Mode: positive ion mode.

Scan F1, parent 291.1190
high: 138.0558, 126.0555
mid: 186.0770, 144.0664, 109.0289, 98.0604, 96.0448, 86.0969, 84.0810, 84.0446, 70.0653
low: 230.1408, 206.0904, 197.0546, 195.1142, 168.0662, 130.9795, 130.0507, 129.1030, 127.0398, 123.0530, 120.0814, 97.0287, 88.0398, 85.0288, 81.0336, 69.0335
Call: Likely formula C11H18N2O7 ([M+H]+, ion C11H19N2O7+). Observed at 1.2 min.

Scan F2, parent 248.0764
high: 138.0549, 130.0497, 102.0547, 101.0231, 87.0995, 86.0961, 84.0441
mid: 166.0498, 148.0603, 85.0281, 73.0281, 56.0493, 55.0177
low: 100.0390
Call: [M+H]+ of C9H13NO7; best candidate, uncertain: N(2)-Succinylglutamate, O=C(O)CCC(=O)NC(CCC(=O)O)C(=O)O. Class: Carboxylic acids and derivatives. Observed at 1.2 min.
Peaks:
55.0177 C3H3O+
56.0493 C3H6N+
73.0281 C3H5O2+
84.0441 C4H6NO+
85.0281 C4H5O2+
86.0961 C5H12N+
101.0231 C4H5O3+
102.0547 C4H8NO2+
130.0497 C5H8NO3+
138.0549 C7H8NO2+
148.0603 C5H10NO4+
166.0498 C8H8NO3+ (loss of CH6O4)
Possible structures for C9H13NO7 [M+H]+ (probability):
N(2)-Succinylglutamate, O=C(O)CCC(=O)NC(CCC(=O)O)C(=O)O, p=62%
none of these, p=38%

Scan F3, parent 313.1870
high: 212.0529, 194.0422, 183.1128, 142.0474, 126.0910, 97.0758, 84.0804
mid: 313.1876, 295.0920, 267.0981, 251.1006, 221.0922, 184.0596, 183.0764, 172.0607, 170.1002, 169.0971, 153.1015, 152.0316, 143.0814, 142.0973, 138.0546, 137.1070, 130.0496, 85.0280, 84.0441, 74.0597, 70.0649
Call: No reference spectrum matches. No confident formula. Low-mass fragments fit 169.0971 C8H13N2O2+, 143.0814 C6H11N2O2+, 142.0973 C6H12N3O+, 138.0546 C7H8NO2+, 137.1070 C8H13N2+, 130.0496 C5H8NO3+, 126.0910 C7H12NO+, 97.0758 C5H9N2+, 85.0280 C4H5O2+, 84.0804 C5H10N+, 84.0441 C4H6NO+, 74.0597 C3H8NO+, 70.0649 C4H8N+. Observed at 1.2 min.

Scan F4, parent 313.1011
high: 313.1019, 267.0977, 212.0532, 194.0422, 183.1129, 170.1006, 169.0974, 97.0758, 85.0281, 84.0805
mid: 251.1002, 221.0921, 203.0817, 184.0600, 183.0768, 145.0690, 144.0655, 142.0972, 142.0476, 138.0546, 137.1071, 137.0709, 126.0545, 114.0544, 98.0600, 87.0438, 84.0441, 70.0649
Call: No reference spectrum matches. Tentative formulas, best first: C11H18N2NaO7+ (78% of fragment height). Low-mass fragments fit 169.0974 C8H13N2O2+, 144.0655 C6H10NO3+, 142.0972 C6H12N3O+, 138.0546 C7H8NO2+, 137.1071 C8H13N2+, 137.0709 C7H9N2O+, 126.0545 C6H8NO2+, 114.0544 C5H8NO2+, 98.0600 C5H8NO+, 97.0758 C5H9N2+, 87.0438 C4H7O2+, 85.0281 C4H5O2+, 84.0805 C5H10N+, 84.0441 C4H6NO+, 70.0649 C4H8N+. Observed at 1.2 min.

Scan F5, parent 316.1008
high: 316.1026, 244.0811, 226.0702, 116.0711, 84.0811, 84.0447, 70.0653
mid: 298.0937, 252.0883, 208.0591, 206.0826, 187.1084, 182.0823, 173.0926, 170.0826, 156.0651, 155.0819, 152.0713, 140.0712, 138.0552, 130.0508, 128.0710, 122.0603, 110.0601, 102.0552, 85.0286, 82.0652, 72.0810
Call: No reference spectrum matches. Tentative formulas, best first: C11H19NNaO8+ (68% of fragment height). Low-mass fragments fit 156.0651 C7H10NO3+, 138.0552 C7H8NO2+, 128.0710 C6H10NO2+, 122.0603 C7H8NO+, 116.0711 C5H10NO2+, 110.0601 C6H8NO+, 102.0552 C4H8NO2+, 85.0286 C4H5O2+, 84.0811 C5H10N+, 84.0447 C4H6NO+, 82.0652 C5H8N+, 72.0810 C4H10N+, 70.0653 C4H8N+. Observed at 1.2 min.

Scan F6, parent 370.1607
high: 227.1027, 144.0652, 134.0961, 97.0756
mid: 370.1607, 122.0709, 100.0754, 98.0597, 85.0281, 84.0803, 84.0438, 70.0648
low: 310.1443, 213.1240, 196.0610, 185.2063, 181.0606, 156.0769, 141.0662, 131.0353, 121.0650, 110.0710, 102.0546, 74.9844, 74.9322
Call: Ion formula probably C16H24N3O7+. Class: Carboxylic acids and derivatives. A better scan would help confirm this. Observed at 1.2 min.
Peaks:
70.0648 C4H8N+
84.0438 C4H6NO+
84.0803 C5H10N+
85.0281 C4H5O2+
97.0756 C5H9N2+
98.0597 C5H8NO+
100.0754 C5H10NO+
110.0710 C5H8N3+
122.0709 C6H8N3+
134.0961 C9H12N+
144.0652 C6H10NO3+
227.1027 C10H15N2O4+
370.1607 C16H24N3O7+ (precursor)

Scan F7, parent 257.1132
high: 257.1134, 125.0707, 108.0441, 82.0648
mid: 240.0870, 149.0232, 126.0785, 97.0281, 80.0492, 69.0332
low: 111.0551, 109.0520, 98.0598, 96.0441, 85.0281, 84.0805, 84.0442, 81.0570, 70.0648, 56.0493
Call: [M+H]+ of C11H16N2O5; best candidate, uncertain: 1-(beta-Ribofuranosyl)-1,4-dihydronicotinamide, NC(=O)C1=CN(C2OC(CO)C(O)C2O)C=CC1. Observed at 1.2 min.
Peaks:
69.0332 C4H5O+
80.0492 C5H6N+
82.0648 C5H8N+
85.0281 C4H5O2+
97.0281 C5H5O2+
108.0441 C6H6NO+
125.0707 C6H9N2O+
149.0232 C8H5O3+
240.0870 C11H14NO5+ (loss of NH3)
257.1134 C11H17N2O5+ (precursor)
Possible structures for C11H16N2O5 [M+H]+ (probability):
1-(beta-Ribofuranosyl)-1,4-dihydronicotinamide, NC(=O)C1=CN(C2OC(CO)C(O)C2O)C=CC1, p=52%
none of these, p=48%

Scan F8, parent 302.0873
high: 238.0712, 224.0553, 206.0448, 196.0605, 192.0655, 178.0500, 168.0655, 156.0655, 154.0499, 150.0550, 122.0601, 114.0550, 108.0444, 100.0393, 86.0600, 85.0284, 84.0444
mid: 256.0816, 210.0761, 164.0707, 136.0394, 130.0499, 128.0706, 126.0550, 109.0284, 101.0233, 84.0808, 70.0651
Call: Likely formula C12H15NO8 ([M+H]+, ion C12H16NO8+). Class: Carboxylic acids and derivatives. Observed at 1.2 min.
Peaks:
70.0651 C4H8N+
84.0444 C4H6NO+
84.0808 C5H10N+
85.0284 C4H5O2+
86.0600 C4H8NO+
100.0393 C4H6NO2+
101.0233 C4H5O3+
108.0444 C6H6NO+
109.0284 C6H5O2+
114.0550 C5H8NO2+
122.0601 C7H8NO+
126.0550 C6H8NO2+
128.0706 C6H10NO2+
130.0499 C5H8NO3+
136.0394 C7H6NO2+
150.0550 C8H8NO2+
154.0499 C7H8NO3+
156.0655 C7H10NO3+
164.0707 C9H10NO2+
168.0655 C8H10NO3+
178.0500 C9H8NO3+
192.0655 C10H10NO3+
196.0605 C9H10NO4+
206.0448 C10H8NO4+ (loss of C2H8O4)
210.0761 C10H12NO4+ (loss of C2H4O4)
224.0553 C10H10NO5+ (loss of C2H6O3)
238.0712 C11H12NO5+ (loss of CH2O2 + H2O)
256.0816 C11H14NO6+ (loss of CH2O2)

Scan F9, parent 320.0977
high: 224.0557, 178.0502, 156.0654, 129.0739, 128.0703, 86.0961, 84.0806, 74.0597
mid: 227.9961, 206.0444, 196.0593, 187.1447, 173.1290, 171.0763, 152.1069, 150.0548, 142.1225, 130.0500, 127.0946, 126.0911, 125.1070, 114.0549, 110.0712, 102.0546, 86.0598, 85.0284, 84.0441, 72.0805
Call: Ion formula probably C12H18NO9+. Observed at 1.2 min.
Peaks:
72.0805 C4H10N+
74.0597 C3H8NO+
84.0441 C4H6NO+
84.0806 C5H10N+
85.0284 C4H5O2+
86.0598 C4H8NO+
86.0961 C5H12N+
102.0546 C4H8NO2+
114.0549 C5H8NO2+
126.0911 C7H12NO+
128.0703 C6H10NO2+
130.0500 C5H8NO3+
142.1225 C8H16NO+
150.0548 C8H8NO2+
152.1069 C9H14NO+
156.0654 C7H10NO3+
178.0502 C9H8NO3+
196.0593 C9H10NO4+
206.0444 C10H8NO4+
224.0557 C10H10NO5+ (loss of C2H8O4)

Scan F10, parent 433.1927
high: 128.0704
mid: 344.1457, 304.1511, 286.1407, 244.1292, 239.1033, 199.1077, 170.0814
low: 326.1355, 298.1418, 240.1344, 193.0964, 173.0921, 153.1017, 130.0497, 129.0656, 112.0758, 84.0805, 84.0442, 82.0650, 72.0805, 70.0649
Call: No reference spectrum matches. Tentative formulas, best first: C17H29N4O9+ (96% of fragment height). Low-mass fragments fit 170.0814 C8H12NO3+, 128.0704 C6H10NO2+. Observed at 1.3 min.

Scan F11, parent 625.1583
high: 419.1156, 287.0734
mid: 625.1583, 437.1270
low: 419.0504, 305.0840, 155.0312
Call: Likely formula C22H34O19 ([M+Na]+, ion C22H34NaO19+). Class: Organooxygen compounds. Observed at 1.3 min.
Peaks:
155.0312 C5H8NaO4+
287.0734 C10H16NaO8+
305.0840 C10H18NaO9+
419.1156 C15H24NaO12+
625.1583 C22H34NaO19+ (precursor)
Possible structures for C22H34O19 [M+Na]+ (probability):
Ribocitrin, O=C(O)CCC(CC(=O)O)(OC1OC(CO)C(OC2OC(CO)C(O)C2OC2OC(CO)C(O)C2O)C1O)C(=O)O, p=46%
O=C(O)CCC(CC(=O)O)(OC1OC(CO)C(OC2OC(CO)C(O)C2O)C1OC1OC(CO)C(O)C1O)C(=O)O, p=18%
none of these, p=36%

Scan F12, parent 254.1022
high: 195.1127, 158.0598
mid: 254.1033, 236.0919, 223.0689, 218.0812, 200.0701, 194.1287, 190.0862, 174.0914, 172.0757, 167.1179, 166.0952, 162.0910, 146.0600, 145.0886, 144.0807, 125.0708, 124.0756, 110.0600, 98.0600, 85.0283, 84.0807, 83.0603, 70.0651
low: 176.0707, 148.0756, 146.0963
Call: Ion formula C12H16NO5+; adduct and structure open. A better scan would help confirm this. Observed at 1.3 min.

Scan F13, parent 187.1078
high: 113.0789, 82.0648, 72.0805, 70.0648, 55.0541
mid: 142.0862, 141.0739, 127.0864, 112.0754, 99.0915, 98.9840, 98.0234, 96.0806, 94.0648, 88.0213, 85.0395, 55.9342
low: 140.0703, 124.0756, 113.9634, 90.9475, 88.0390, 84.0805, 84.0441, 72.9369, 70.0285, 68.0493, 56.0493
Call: Likely formula C8H14N2O3 ([M+H]+, ion C8H15N2O3+). Class: Carboxylic acids and derivatives. Observed at 1.3 min.
Peaks:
55.0541 C4H7+
56.0493 C3H6N+
70.0285 C3H4NO+
70.0648 C4H8N+
72.0805 C4H10N+
82.0648 C5H8N+
84.0441 C4H6NO+
85.0395 C3H5N2O+
94.0648 C6H8N+ (loss of C2H7NO3)
96.0806 C6H10N+ (loss of C2H5NO3)
98.0234 C4H4NO2+ (loss of C4H11NO)
99.0915 C5H11N2+ (loss of C3H4O3)
112.0754 C6H10NO+ (loss of C2H5NO2)
124.0756 C7H10NO+ (loss of CH5NO2)
127.0864 C6H11N2O+ (loss of C2H4O2)
142.0862 C7H12NO2+ (loss of CH3NO)

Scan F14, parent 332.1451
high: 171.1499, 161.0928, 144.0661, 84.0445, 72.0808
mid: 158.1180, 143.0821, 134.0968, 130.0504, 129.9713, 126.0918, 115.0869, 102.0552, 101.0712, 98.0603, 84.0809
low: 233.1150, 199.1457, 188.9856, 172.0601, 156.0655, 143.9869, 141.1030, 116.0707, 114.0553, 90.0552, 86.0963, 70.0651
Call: Ion formula probably C13H22N3O7+. Observed at 1.3 min.
Peaks:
72.0808 C4H10N+
84.0445 C4H6NO+
84.0809 C5H10N+
98.0603 C5H8NO+
101.0712 C4H9N2O+
102.0552 C4H8NO2+
114.0553 C5H8NO2+
115.0869 C5H11N2O+
116.0707 C5H10NO2+
126.0918 C7H12NO+
130.0504 C5H8NO3+
134.0968 C9H12N+
143.0821 C6H11N2O2+
144.0661 C6H10NO3+
158.1180 C8H16NO2+
161.0928 C6H13N2O3+
171.1499 C9H19N2O+

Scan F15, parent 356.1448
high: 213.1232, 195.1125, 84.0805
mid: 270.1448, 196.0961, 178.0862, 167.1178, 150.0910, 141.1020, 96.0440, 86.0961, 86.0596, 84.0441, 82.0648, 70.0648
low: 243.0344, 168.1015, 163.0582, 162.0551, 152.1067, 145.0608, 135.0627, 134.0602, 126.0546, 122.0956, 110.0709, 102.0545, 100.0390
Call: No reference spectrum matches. Tentative formulas, best first: C15H22N3O7+ (97% of fragment height). The first would be C15H21N3O7 as [M+H]+. Assuming C15H22N3O7+: fragments: 270.1448 C12H20N3O4+, 213.1232 C10H17N2O3+, 196.0961 C10H14NO3+, 195.1125 C10H15N2O2+, 178.0862 C10H12NO2+, 167.1178 C9H15N2O+, 150.0910 C9H12NO+, 141.1020 C7H13N2O+, 96.0440 C5H6NO+, 86.0961 C5H12N+, 86.0596 C4H8NO+, 84.0805 C5H10N+, 84.0441 C4H6NO+, 82.0648 C5H8N+, 70.0648 C4H8N+. Observed at 1.3 min.

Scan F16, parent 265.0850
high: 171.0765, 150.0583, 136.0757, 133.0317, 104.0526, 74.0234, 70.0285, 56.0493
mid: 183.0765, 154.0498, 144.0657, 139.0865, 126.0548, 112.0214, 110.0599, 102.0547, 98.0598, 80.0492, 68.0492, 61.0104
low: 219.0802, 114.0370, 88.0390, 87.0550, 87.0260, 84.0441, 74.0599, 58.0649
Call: [M+H]+ of C9H16N2O5S; best candidate, uncertain: CSCCC(NC(=O)CC(N)C(=O)O)C(=O)O. Class: Peptidomimetics. Observed at 1.3 min.
Peaks:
56.0493 C3H6N+
61.0104 C2H5S+
68.0492 C4H6N+
70.0285 C3H4NO+
74.0234 C2H4NO2+
80.0492 C5H6N+
87.0260 C4H7S+
98.0598 C5H8NO+
102.0547 C4H8NO2+
104.0526 C4H10NS+
110.0599 C6H8NO+
112.0214 C5H6NS+
126.0548 C6H8NO2+
133.0317 C5H9O2S+
136.0757 C8H10NO+
139.0865 C7H11N2O+
144.0657 C6H10NO3+
150.0583 C5H12NO2S+
154.0498 C7H8NO3+
171.0765 C7H11N2O3+ (loss of C2H6O2S)
183.0765 C8H11N2O3+ (loss of CH6O2S)
Possible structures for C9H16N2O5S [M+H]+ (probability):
CSCCC(NC(=O)CC(N)C(=O)O)C(=O)O, p=68%
Asp-Met, CSCCC(NC(=O)C(N)CC(=O)O)C(=O)O, p=4%
none of these, p=28%

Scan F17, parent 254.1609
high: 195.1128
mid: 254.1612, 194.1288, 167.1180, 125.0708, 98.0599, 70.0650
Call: Tentatively Verpacamide A, NC(N)=NCCCC1NC(=O)C2CCCN2C1=O or a related isomer (C11H19N5O2, [M+H]+). Class: Carboxylic acids and derivatives. Observed at 1.3 min.
Peaks:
70.0650 C4H8N+
98.0599 C5H8NO+
125.0708 C6H9N2O+
167.1180 C9H15N2O+ (loss of C2H5N3O)
194.1288 C10H16N3O+ (loss of CH4N2O)
195.1128 C10H15N2O2+ (loss of CH5N3)
254.1612 C11H20N5O2+ (precursor)
Possible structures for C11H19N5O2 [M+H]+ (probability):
Verpacamide A, NC(N)=NCCCC1NC(=O)C2CCCN2C1=O, p=60%
none of these, p=40%

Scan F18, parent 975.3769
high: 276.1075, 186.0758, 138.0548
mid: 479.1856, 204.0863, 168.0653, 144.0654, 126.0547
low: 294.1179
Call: Tentatively CC(=O)NC1C(O)OC(CO)C(OC2OC(CO)C(OC3OC(CO)C(OC4OC(CO)C(O)C(OC(C)C(=O)O)C4NC(C)=O)C(O)C3NC(C)=O)C(OC(C)C(=O)O)C2NC(C)=O)C1O or a related isomer (C38H62N4O25, [M+H]+). Class: Organooxygen compounds. Observed at 1.3 min.
Peaks:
126.0547 C6H8NO2+
138.0548 C7H8NO2+
144.0654 C6H10NO3+
168.0653 C8H10NO3+
186.0758 C8H12NO4+
204.0863 C8H14NO5+
276.1075 C11H18NO7+
294.1179 C11H20NO8+
Possible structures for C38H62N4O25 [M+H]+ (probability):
CC(=O)NC1C(O)OC(CO)C(OC2OC(CO)C(OC3OC(CO)C(OC4OC(CO)C(O)C(OC(C)C(=O)O)C4NC(C)=O)C(O)C3NC(C)=O)C(OC(C)C(=O)O)C2NC(C)=O)C1O, p=31%
opyranose, CC(=O)NC1C(OC2C(CO)OC(OC3C(CO)OC(OC4C(CO)OC(O)C(NC(C)=O)C4OC(C)C(=O)O)C(NC(C)=O)C3O)C(NC(C)=O)C2OC(C)C(=O)O)OC(CO)C(O)C1O, p=20%
CC(=O)NC1C(O)OC(CO)C(OC2OC(CO)C(OC3OC(CO)C(OC4OC(CO)C(O)C(OC(=O)C(C)O)C4NC(C)=O)C(O)C3NC(C)=O)C(OC(=O)C(C)O)C2NC(C)=O)C1O, p=9%
none of these, p=40%

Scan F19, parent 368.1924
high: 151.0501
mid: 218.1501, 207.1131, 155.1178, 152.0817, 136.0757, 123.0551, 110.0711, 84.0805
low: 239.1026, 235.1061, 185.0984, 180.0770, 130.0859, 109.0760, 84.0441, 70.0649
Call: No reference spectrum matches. Tentative formulas, best first: C16H26N5O5+ (97% of fragment height). Low-mass fragments fit 155.1178 C8H15N2O+, 152.0817 C7H10N3O+, 136.0757 C8H10NO+, 123.0551 C6H7N2O+, 110.0711 C5H8N3+, 84.0805 C5H10N+. Observed at 1.3 min.

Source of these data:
Source: Amycolatopsis japonicum
Mass spectrometer: Orbitrap ID-X
Preparation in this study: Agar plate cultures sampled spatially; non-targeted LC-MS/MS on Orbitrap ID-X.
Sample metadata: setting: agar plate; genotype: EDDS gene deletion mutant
Data set: Spatial Metabolomics of Amycolatopsis japonicum and different soil strain interactions
Tags: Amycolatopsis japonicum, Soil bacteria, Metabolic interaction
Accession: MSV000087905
